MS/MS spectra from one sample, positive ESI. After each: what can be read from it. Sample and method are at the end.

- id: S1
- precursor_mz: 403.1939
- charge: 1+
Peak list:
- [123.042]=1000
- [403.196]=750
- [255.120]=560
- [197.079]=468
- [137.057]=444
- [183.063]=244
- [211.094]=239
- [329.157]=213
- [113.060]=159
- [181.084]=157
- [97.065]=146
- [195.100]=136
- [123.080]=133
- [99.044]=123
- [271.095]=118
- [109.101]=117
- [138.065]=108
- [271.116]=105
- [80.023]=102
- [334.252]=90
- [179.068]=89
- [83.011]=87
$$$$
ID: Tentative composition C17H32NaO9+.
Assigned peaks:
403.196 precursor
329.157 C14H26NaO7+
271.116 C11H20NaO6+
255.120 C11H20NaO5+
211.094 C9H16NaO4+
197.079 C8H14NaO4+
195.100 C9H16NaO3+
183.063 C7H12NaO4+
181.084 C8H14NaO3+
179.068 C8H12NaO3+
137.057 C6H10NaO2+
123.080 C8H11O+
123.042 C5H8NaO2+
113.060 C6H9O2+
109.101 C8H13+
99.044 C5H7O2+
97.065 C6H9O+
83.011 C2H4NaO2+

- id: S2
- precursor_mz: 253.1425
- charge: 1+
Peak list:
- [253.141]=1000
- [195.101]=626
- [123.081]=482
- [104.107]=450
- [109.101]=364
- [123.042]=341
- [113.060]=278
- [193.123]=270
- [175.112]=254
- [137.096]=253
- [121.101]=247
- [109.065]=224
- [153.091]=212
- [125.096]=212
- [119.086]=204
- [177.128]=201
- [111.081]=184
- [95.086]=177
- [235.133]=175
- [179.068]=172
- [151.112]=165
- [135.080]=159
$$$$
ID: Neutral losses: H2O to 235.133, C5H8O4 to 121.101. By mass alone: 153.091 C9H13O2+, 151.112 C10H15O+, 137.096 C9H13O+, 135.080 C9H11O+, 125.096 C8H13O+, 123.081 C8H11O+, 121.101 C9H13+, 119.086 C9H11+, 113.060 C6H9O2+, 111.081 C7H11O+, 109.101 C8H13+, 109.065 C7H9O+, 104.107 C5H14NO+, 95.086 C7H11+. Commonly read as 104.107 (choline), though other structures fit.

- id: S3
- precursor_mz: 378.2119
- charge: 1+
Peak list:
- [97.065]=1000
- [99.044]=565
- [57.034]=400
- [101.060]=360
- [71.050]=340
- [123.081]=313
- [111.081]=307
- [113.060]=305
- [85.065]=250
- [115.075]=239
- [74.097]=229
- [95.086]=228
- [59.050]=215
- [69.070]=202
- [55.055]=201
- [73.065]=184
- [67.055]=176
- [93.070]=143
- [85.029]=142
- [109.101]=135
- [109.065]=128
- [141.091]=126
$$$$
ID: Tentative composition C17H32NO8+.
Assigned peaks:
141.091 C8H13O2+
123.081 C8H11O+
115.075 C6H11O2+
113.060 C6H9O2+
111.081 C7H11O+
109.101 C8H13+
109.065 C7H9O+
101.060 C5H9O2+
99.044 C5H7O2+
97.065 C6H9O+
95.086 C7H11+
93.070 C7H9+
85.065 C5H9O+
85.029 C4H5O2+
74.097 C4H12N+
73.065 C4H9O+
71.050 C4H7O+
69.070 C5H9+
67.055 C5H7+
59.050 C3H7O+
57.034 C3H5O+
55.055 C4H7+

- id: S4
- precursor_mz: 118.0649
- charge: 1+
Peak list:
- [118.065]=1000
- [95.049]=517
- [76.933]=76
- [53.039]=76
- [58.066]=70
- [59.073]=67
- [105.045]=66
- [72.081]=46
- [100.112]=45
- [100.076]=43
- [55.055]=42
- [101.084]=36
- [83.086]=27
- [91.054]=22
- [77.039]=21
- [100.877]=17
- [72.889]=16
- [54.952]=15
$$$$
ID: Tentative composition C8H8N+.

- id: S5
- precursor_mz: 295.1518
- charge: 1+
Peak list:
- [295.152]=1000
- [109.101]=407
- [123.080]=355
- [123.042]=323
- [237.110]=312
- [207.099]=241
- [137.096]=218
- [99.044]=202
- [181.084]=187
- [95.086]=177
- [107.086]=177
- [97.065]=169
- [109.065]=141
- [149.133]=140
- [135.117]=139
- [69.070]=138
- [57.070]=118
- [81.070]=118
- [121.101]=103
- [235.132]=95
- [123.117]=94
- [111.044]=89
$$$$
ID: Tentative composition C14H24NaO5+. The call may need more than this one scan.
Assigned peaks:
295.152 precursor
237.110 C11H18NaO4+
235.132 C12H20NaO3+
207.099 C10H16NaO3+
181.084 C8H14NaO3+
149.133 C11H17+
137.096 C9H13O+
135.117 C10H15+
123.117 C9H15+
123.080 C8H11O+
123.042 C5H8NaO2+
121.101 C9H13+
111.044 C6H7O2+
109.101 C8H13+
109.065 C7H9O+
107.086 C8H11+
99.044 C5H7O2+
97.065 C6H9O+
95.086 C7H11+
81.070 C6H9+
69.070 C5H9+
57.070 C4H9+
Possible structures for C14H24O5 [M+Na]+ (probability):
CC(=O)OC1CC(C(C)(C)O)C(OC(C)=O)CC1C (17%)
CC(=O)OCC(C)C1OCC(OC(C)=O)C(C)C1C (3%)
CCC1(C(C)C)OC(OC(C)=O)C(OC(C)=O)C1C (3%)
something else (77%)

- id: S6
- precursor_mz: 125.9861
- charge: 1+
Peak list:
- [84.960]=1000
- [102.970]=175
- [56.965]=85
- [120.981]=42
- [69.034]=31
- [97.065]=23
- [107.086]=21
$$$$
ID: Reads as calcium adduct ion (CaC3H4NO2+).

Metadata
Instrument: Q Exactive
Preparation in this study: Chemical standards in a well plate, analysed on a Q Exactive in positive mode.
Run type: standard
Method: Q Exactive, positive mode
Study: MSMS-Chooser - GNPS00001
Keywords: GNPS, Chemical standards
MassIVE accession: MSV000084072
